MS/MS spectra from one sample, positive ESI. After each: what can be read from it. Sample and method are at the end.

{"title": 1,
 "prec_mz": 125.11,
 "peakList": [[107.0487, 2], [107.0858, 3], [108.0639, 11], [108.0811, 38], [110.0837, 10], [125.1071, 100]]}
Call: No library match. No formula scored well. Elutes at 534 s.

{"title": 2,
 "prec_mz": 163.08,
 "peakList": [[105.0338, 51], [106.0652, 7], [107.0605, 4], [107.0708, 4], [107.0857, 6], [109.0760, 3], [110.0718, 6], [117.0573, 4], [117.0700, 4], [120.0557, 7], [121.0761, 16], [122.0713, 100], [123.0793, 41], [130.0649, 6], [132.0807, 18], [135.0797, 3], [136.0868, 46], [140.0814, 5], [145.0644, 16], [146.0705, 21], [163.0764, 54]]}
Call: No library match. No formula scored well. Elutes at 633 s.

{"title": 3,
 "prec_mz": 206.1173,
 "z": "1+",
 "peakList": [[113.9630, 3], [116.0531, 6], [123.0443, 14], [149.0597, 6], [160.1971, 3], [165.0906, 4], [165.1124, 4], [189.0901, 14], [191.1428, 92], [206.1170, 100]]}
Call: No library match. No formula scored well. Low-mass fragments fit 123.0443 C7H7O2+. Elutes at 498 s.

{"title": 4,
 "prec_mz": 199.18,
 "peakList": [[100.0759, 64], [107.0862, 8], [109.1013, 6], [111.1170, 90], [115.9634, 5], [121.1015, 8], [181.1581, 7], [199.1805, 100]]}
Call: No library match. No formula scored well. Low-mass fragments fit 111.1170 C8H15+, 109.1013 C8H13+, 100.0759 C5H10NO+. Elutes at 430 s.

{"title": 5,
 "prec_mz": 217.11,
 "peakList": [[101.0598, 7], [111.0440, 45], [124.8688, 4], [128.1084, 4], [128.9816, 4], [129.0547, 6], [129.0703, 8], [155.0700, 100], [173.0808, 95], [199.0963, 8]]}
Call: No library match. No formula scored well. Elutes at 438 s.

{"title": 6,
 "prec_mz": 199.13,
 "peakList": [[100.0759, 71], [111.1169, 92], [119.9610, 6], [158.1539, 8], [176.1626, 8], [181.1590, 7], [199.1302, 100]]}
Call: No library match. No formula scored well. Elutes at 395 s.

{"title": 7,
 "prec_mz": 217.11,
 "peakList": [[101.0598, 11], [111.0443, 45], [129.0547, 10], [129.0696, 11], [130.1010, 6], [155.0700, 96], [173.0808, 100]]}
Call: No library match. No formula scored well. Elutes at 479 s.

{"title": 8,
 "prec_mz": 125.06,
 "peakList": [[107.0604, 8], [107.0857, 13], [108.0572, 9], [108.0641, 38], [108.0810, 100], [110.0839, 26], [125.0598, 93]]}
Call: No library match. No formula scored well. Elutes at 633 s.

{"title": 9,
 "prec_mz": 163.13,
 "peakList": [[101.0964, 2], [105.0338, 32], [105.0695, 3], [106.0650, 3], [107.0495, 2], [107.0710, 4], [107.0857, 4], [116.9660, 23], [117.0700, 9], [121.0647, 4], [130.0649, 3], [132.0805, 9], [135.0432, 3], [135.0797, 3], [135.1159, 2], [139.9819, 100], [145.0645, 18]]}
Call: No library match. No formula scored well. Elutes at 401 s.

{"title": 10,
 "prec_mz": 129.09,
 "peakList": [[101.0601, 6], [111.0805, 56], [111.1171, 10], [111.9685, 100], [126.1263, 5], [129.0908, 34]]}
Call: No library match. No formula scored well. Low-mass fragments fit 111.0805 C7H11O+, 101.0601 C5H9O2+. Elutes at 400 s.

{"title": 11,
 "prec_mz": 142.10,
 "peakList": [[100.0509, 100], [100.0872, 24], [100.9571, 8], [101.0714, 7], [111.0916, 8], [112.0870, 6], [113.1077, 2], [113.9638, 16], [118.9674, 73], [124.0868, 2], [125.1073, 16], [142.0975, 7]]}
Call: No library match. No formula scored well. Elutes at 527 s.

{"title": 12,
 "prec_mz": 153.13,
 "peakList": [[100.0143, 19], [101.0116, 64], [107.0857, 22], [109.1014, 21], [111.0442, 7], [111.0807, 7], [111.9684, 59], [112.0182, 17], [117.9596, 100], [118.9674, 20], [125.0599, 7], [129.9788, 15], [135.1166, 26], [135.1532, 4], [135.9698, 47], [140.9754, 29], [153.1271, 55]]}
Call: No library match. No formula scored well. Elutes at 451 s.

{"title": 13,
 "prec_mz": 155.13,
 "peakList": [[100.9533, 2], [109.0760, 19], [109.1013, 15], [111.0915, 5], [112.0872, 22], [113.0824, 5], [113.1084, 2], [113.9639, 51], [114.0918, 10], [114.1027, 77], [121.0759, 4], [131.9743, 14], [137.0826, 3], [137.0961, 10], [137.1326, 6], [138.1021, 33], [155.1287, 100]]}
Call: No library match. No formula scored well. Low-mass fragments fit 138.1021 C7H12N3+, 114.0918 C6H12NO+, 111.0915 C6H11N2+, 109.1013 C8H13+, 109.0760 C6H9N2+. Elutes at 536 s.

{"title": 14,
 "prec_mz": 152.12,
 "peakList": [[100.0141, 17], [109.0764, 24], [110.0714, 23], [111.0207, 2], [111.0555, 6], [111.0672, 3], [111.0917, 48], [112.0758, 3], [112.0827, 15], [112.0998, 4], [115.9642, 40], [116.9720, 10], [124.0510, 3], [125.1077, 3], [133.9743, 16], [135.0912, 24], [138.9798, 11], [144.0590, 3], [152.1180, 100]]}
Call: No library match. No formula scored well. Low-mass fragments fit 125.1077 C7H13N2+, 111.0917 C6H11N2+, 109.0764 C6H9N2+. Elutes at 528 s.

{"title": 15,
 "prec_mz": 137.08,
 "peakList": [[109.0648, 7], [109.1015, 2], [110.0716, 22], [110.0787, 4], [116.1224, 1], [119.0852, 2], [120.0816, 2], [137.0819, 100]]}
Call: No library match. No formula scored well. Elutes at 676 s.

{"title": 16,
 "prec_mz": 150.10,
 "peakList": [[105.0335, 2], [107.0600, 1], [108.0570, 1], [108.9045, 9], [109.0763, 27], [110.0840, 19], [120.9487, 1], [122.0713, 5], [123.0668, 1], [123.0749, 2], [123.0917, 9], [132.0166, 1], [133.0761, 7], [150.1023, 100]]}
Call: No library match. No formula scored well. Elutes at 526 s.

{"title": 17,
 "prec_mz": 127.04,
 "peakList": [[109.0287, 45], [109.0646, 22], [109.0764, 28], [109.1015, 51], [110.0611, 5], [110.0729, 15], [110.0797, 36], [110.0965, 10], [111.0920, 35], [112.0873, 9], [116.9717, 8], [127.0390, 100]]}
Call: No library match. No formula scored well. Low-mass fragments fit 109.0287 C6H5O2+. Elutes at 633 s.

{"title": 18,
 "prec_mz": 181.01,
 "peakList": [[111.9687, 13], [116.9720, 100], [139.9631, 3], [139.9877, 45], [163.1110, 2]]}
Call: Reads as inorganic or metal-containing ion. Elutes at 492 s.

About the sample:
Acquired on: qExactive
Study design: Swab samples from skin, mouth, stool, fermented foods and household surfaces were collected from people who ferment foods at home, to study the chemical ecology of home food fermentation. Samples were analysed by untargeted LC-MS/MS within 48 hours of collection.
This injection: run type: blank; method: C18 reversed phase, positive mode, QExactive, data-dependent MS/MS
Title: Fermentation Festival Samples GNPS
